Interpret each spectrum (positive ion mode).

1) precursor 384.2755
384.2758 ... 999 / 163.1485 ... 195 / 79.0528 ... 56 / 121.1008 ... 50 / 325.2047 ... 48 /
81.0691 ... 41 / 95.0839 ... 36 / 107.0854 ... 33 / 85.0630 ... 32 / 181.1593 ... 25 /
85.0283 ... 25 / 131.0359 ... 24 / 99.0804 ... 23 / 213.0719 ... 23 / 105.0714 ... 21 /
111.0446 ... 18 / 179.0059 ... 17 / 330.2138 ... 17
Tentative composition C21H38NO5+. Estimated probability 0.82. RT = 222 s.
Peaks:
81.0691: C6H9+
85.0283: C4H5O2+
99.0804: C6H11O+
107.0854: C8H11+
111.0446: C6H7O2+
121.1008: C9H13+
131.0359: C8H5NO+•
163.1485: C12H19+
181.1593: C12H21O+
384.2758: C21H38NO5+ (precursor)

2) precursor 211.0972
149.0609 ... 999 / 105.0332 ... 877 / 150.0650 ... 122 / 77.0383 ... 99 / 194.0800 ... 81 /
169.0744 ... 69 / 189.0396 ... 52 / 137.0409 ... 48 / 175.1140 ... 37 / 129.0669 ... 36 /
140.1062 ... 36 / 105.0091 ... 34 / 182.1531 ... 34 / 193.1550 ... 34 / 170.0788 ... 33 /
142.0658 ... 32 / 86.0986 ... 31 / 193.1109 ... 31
The ion is C11H15O4+. A better scan would help confirm this. RT = 222 s

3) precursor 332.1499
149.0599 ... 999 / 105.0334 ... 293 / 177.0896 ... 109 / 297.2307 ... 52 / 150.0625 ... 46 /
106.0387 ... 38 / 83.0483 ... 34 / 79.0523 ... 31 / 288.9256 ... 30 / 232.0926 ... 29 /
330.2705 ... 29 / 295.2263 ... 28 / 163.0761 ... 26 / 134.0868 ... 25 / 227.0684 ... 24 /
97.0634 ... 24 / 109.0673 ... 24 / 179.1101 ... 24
The ion is C18H22NO5+. A better scan would help confirm this. Estimated probability 0.95. RT = 222 s.
Peaks:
105.0334: C7H5O+
149.0599: C9H9O2+

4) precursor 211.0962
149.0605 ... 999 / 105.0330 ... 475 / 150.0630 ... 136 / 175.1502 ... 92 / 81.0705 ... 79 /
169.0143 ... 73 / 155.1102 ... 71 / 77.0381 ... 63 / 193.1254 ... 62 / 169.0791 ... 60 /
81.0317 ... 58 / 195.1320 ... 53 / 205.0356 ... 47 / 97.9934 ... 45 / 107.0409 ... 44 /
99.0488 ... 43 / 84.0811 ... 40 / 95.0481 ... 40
[M+H]+ of C11H14O4, probably 2-(2-Hydroxyethoxy)ethyl benzoate, O=C(OCCOCCO)c1ccccc1. Class: Benzene and substituted derivatives. A better scan would help confirm this. Estimated probability 0.71. RT = 223 s.
Possible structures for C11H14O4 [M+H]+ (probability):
2-(2-Hydroxyethoxy)ethyl benzoate, O=C(OCCOCCO)c1ccccc1, p=71%
something else, p=29%
Peaks:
77.0381: C6H5+ phenyl
81.0705: C6H9+
105.0330: C7H5O+ benzoyl
149.0605: C9H9O2+ (C2H6O2 lost)

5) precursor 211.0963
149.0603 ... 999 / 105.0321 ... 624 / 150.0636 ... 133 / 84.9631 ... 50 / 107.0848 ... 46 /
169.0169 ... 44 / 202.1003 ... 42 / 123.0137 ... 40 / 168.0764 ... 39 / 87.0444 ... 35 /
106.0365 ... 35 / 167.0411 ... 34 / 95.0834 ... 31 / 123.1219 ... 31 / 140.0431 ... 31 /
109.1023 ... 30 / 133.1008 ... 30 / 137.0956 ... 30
C11H15O4+; most likely C11H14O4 as [M+H]+. No structure assigned. A better scan would help confirm this. Estimated probability 0.74. RT = 225 s.
Possible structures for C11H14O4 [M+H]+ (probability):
2-(2-Hydroxyethoxy)ethyl benzoate, O=C(OCCOCCO)c1ccccc1, p=13%
something else, p=87%
Peaks:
107.0848: C8H11+
149.0603: C9H9O2+ (C2H6O2 lost)

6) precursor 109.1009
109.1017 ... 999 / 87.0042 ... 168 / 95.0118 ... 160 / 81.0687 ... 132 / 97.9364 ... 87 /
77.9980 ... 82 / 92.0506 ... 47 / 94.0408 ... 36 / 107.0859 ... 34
Tentative composition C8H13+. A better scan would help confirm this. RT = 225 s

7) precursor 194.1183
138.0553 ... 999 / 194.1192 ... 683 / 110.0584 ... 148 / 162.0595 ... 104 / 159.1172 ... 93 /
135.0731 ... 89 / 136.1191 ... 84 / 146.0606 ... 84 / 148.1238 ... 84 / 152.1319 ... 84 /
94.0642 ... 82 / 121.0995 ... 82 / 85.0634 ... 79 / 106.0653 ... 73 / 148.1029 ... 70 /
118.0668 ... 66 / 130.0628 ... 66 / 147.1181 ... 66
C11H16NO2+; most likely C11H15NO2 as [M+H]+. No structure assigned. Estimated probability 0.70. RT = 225 s.
Peaks:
106.0653: C7H8N+ (C4H8O2 lost)
138.0553: C7H8NO2+ (C4H8 lost)
146.0606: C9H8NO+ (C2H8O lost)
194.1192: C11H16NO2+ (precursor)

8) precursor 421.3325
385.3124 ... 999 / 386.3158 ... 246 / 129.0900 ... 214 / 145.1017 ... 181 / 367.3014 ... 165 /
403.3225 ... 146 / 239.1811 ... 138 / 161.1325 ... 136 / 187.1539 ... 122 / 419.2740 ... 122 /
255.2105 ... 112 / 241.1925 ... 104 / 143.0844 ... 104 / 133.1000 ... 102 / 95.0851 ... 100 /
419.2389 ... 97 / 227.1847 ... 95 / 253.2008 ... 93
The ion is C26H45O4+. A better scan would help confirm this. RT = 227 s

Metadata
Sample origin: Homo sapiens
Instrument: maXis
Clinical group: rotavirus vaccine non-responder
Treatment: antibiotic use: Never
Cesarean delivery: Yes
Extract: 90% ethanol
Material: stool
Title: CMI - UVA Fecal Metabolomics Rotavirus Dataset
Tags: CMI, GNPS, Fecal, Metabolomics
